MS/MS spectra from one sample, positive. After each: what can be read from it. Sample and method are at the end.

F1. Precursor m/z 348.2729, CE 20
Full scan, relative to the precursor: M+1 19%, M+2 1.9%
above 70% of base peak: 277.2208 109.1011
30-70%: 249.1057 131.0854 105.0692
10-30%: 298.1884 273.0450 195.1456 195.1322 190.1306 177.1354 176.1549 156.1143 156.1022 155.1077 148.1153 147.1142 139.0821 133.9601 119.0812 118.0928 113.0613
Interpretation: By mass alone: 131.0854 C10H11+, 119.0812 C4H11N2O2+, 109.1011 C8H13+, 105.0692 C8H9+. Retention time: 0.5 min.

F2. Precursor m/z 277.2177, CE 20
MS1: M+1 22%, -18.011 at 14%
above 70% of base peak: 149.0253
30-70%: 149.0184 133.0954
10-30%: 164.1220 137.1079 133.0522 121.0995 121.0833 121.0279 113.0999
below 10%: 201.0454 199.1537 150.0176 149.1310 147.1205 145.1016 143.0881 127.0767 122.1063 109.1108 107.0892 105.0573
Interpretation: By mass alone: 145.1016 C11H13+. Retention time: 0.8 min.

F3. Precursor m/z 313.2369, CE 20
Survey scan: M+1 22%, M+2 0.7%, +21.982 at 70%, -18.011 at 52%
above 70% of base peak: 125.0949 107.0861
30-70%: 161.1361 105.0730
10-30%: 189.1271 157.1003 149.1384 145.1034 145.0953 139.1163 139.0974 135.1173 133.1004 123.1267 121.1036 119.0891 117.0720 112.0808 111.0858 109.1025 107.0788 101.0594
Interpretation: Best ion formula, uncertain: C18H33O4+. Much of the strong signal is not assigned to this ion. Retention time: 0.7 min.

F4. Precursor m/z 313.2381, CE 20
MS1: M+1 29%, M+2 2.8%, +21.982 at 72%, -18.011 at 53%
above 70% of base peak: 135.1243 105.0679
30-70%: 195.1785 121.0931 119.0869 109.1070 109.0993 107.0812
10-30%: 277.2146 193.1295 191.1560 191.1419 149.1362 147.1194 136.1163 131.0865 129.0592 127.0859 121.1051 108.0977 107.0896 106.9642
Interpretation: Best ion formula, uncertain: C18H33O4+. This spectrum alone may not be enough to confirm it. Much of the strong signal is not assigned to this ion. Retention time: 0.8 min.

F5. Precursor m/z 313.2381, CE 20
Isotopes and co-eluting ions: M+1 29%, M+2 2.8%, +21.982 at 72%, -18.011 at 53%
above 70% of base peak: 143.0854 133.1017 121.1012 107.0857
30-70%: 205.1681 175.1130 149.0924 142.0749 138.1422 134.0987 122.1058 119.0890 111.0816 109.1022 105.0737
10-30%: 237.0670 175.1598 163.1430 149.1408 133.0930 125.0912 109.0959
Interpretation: Best ion formula, uncertain: C18H33O4+. This spectrum alone may not be enough to confirm it. Much of the strong signal is not assigned to this ion. Retention time: 0.8 min.

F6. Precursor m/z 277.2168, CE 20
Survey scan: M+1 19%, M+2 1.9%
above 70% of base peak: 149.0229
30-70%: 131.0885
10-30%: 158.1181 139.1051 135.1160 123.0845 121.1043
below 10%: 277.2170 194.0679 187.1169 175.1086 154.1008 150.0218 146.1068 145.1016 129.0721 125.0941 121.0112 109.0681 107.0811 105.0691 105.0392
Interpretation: Best ion formula, uncertain: C18H29O2+. This spectrum alone may not be enough to confirm it. Much of the strong signal is not assigned to this ion. Retention time: 0.8 min.

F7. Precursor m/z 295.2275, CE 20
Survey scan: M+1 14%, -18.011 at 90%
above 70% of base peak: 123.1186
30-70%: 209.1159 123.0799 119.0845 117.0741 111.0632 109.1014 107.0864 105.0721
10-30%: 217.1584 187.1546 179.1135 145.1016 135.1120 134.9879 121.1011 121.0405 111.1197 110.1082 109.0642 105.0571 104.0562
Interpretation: Best ion formula, uncertain: C18H31O3+. This spectrum alone may not be enough to confirm it. Much of the strong signal is not assigned to this ion. Retention time: 0.8 min.

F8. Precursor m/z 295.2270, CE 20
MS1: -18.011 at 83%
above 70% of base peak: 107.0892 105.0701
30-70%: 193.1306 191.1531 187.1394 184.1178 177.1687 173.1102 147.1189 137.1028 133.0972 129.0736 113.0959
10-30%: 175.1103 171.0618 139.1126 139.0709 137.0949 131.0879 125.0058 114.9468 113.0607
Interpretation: By mass alone: 139.1126 C9H15O+, 113.0607 C6H9O2+, 105.0701 C8H9+. Retention time: 0.8 min.

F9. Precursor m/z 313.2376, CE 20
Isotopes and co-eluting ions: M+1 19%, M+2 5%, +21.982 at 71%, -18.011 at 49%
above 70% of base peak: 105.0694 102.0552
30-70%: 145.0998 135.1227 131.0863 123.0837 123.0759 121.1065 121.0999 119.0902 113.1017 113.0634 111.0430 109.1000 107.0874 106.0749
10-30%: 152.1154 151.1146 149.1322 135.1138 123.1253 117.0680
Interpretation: Best ion formula, uncertain: C18H33O4+. This spectrum alone may not be enough to confirm it. Much of the strong signal is not assigned to this ion. Retention time: 0.7 min.

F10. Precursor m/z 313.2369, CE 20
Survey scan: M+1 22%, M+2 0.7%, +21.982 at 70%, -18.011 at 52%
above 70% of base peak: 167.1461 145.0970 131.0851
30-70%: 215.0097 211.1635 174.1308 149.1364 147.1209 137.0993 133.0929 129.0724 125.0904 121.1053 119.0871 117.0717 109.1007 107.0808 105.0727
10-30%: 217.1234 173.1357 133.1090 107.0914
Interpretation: Best ion formula, uncertain: C18H33O4+. This spectrum alone may not be enough to confirm it. Much of the strong signal is not assigned to this ion. Retention time: 0.8 min.

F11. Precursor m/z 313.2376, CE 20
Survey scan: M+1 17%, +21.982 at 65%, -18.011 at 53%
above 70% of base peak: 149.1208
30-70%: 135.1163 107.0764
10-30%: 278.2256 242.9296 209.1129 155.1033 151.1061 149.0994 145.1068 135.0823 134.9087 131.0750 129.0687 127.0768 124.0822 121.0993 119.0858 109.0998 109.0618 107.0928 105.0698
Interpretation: By mass alone: 105.0698 C8H9+. Retention time: 0.8 min.

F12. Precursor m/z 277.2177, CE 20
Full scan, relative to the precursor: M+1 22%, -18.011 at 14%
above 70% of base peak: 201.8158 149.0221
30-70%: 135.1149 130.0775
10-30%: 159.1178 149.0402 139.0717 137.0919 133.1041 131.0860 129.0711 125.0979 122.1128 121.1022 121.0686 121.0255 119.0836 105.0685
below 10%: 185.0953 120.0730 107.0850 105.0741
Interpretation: By mass alone: 159.1178 C12H15+, 131.0860 C10H11+. Retention time: 0.8 min.

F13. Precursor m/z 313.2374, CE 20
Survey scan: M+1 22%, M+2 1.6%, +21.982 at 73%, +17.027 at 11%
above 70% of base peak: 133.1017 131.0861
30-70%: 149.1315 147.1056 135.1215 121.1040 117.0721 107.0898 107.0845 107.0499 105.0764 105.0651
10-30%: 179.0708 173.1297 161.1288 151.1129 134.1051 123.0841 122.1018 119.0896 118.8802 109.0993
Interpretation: By mass alone: 107.0499 C7H7O+, 105.0651 C3H9N2O2+. Retention time: 0.8 min.

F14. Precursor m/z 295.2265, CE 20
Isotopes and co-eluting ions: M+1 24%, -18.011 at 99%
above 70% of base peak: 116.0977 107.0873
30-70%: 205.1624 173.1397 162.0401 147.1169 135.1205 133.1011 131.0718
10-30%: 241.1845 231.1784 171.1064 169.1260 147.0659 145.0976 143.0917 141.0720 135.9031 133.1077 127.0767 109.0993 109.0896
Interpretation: Best ion formula, uncertain: C18H31O3+. This spectrum alone may not be enough to confirm it. Much of the strong signal is not assigned to this ion. Retention time: 0.8 min.

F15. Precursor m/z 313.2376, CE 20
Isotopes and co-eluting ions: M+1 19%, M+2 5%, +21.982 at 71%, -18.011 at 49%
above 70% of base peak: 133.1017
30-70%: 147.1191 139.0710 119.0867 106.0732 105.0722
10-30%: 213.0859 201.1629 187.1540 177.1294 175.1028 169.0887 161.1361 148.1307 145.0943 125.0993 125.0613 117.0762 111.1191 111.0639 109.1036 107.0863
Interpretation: Best ion formula, uncertain: C18H33O4+. This spectrum alone may not be enough to confirm it. Much of the strong signal is not assigned to this ion. Retention time: 0.7 min.

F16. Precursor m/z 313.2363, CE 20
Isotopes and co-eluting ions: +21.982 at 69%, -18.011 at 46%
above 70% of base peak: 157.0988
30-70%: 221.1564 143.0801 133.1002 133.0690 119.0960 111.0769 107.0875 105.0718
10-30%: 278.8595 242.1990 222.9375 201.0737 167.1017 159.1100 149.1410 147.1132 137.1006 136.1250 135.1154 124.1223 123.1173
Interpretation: Best ion formula, uncertain: C18H33O4+. Much of the strong signal is not assigned to this ion. Retention time: 0.7 min.

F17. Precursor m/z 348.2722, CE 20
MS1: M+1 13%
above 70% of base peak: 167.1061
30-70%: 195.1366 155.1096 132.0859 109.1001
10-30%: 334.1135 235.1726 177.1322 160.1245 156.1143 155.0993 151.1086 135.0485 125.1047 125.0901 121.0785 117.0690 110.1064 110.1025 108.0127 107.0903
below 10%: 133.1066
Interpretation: By mass alone: 117.0690 C9H9+. Retention time: 0.5 min.

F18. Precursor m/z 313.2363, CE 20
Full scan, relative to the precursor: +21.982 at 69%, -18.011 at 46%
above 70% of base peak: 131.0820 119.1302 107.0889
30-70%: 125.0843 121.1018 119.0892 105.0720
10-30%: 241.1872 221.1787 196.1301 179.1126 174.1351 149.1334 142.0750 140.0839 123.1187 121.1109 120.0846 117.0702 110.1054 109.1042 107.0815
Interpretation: Best ion formula, uncertain: C18H33O4+. Much of the strong signal is not assigned to this ion. Retention time: 0.7 min.

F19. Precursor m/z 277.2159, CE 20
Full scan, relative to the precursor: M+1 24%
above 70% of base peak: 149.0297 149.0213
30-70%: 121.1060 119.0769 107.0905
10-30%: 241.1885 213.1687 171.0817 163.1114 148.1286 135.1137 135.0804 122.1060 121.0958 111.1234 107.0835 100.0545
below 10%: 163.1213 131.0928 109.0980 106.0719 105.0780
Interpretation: Best ion formula, uncertain: C18H29O2+. This spectrum alone may not be enough to confirm it. Much of the strong signal is not assigned to this ion. Retention time: 0.8 min.

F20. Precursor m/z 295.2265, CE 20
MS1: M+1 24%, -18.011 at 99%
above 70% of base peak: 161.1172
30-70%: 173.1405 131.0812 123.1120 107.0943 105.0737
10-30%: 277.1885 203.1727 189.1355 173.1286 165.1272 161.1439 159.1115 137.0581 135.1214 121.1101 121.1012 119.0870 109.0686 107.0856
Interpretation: Best ion formula, uncertain: C18H31O3+. This spectrum alone may not be enough to confirm it. Much of the strong signal is not assigned to this ion. Retention time: 0.8 min.

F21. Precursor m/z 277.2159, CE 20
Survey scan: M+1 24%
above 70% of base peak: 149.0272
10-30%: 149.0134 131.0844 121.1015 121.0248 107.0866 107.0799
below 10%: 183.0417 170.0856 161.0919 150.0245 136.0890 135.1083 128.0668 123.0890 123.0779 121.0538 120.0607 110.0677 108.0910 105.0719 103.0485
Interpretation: Best ion formula, uncertain: C18H29O2+. This spectrum alone may not be enough to confirm it. Much of the strong signal is not assigned to this ion. Retention time: 0.8 min.

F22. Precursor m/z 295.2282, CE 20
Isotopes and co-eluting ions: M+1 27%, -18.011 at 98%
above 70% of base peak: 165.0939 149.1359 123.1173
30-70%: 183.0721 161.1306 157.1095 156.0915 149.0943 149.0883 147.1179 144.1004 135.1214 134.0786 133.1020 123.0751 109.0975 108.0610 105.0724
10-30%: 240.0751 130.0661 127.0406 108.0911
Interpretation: By mass alone: 133.1020 C10H13+. Retention time: 0.8 min.

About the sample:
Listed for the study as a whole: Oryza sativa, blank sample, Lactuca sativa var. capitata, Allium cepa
MS platform: Waters Xevo G2 Q-Tof
Run details: organism: Glycine max; tissue: seed
Project: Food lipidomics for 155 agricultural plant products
